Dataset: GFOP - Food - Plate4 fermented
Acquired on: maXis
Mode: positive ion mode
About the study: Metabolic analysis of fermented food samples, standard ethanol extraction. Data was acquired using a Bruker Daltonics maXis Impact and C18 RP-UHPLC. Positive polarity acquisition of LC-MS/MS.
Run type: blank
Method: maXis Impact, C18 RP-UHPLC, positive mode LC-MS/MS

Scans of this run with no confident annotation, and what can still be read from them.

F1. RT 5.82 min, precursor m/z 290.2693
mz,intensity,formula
242.247,100,C15H32NO+ (loss of CH4O2)
290.268,42,precursor
243.249,17,
88.078,12,
118.089,5,
272.260,4,
122.081,4,
74.062,4,
Call: Best ion formula, uncertain: C16H36NO3+. Another ion of the same compound would help confirm this. (p = 0.77)

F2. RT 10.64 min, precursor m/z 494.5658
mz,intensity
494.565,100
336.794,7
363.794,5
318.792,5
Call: Best ion formula, uncertain: C34H72N+.

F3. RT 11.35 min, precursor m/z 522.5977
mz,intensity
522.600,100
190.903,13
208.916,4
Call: Composition C36H76N+; not identified further. This scan alone may not settle the call.

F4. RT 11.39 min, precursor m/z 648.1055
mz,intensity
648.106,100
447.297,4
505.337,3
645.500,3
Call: Likely inorganic or metal-containing ion. This scan alone may not settle the call. (p = 0.77)

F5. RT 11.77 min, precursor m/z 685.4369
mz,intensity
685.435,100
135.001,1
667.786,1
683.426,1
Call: Composition C42H63NaO4P+; not identified further. Another ion of the same compound would help confirm this.

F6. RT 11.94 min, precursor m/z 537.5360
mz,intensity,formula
282.279,100,C18H36NO+
299.306,27,C18H39N2O+
283.283,18,
281.295,13,C18H37N2+
300.308,5,
537.539,3,precursor
284.286,2,
Call: [M+H]+ of C34H68N2O2; a weak lead is N-[2-(hexadecanoylamino)ethyl]hexadecanamide, CCCCCCCCCCCCCCCC(=O)NCCNC(=O)CCCCCCCCCCCCCCC or something close to it. Likely class: Fatty Acyls. (p = 0.68).
Possible structures for C34H68N2O2 [M+H]+ (probability): N-[2-(hexadecanoylamino)ethyl]hexadecanamide, CCCCCCCCCCCCCCCC(=O)NCCNC(=O)CCCCCCCCCCCCCCC 0.68 | not listed 0.32

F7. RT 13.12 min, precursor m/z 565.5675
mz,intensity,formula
282.279,100,C18H36NO+
310.310,94,C20H40NO+
226.951,65,
158.965,29,
299.304,24,
327.335,23,
311.314,22,
281.294,16,C18H37N2+
309.324,16,
283.284,15,
565.570,13,precursor
90.978,8,
300.305,7,
312.318,5,
328.339,5,
365.111,4,
184.887,4,
267.046,3,
Call: Best ion formula, uncertain: C36H73N2O2+. This spectrum alone may not be enough to confirm it. (p = 0.79).
Possible structures for C36H72N2O2 [M+H]+ (probability): N-[2-(hexadecanoylamino)ethyl]octadecanamide, CCCCCCCCCCCCCCCCCC(=O)NCCNC(=O)CCCCCCCCCCCCCCC 0.11 | CCCCCCCCCCCCCCCC(=O)NCCN(CC)C(=O)CCCCCCCCCCCCCCC (in silico) 0.05 | not listed 0.84

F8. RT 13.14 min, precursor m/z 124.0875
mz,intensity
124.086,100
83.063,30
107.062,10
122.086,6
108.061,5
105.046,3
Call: Best ion formula, uncertain: C6H10N3+.

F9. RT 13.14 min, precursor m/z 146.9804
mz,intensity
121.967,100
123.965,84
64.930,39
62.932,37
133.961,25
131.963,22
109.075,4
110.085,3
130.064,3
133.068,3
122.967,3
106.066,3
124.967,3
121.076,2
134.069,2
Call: Likely inorganic or metal-containing ion. (p = 0.80)

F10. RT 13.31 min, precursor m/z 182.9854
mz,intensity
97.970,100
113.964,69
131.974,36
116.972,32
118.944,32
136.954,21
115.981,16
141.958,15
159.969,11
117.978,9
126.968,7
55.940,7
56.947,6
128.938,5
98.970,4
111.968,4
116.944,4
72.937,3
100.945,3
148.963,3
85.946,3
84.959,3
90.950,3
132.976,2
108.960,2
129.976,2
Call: Likely inorganic or metal-containing ion. (p = 0.80)
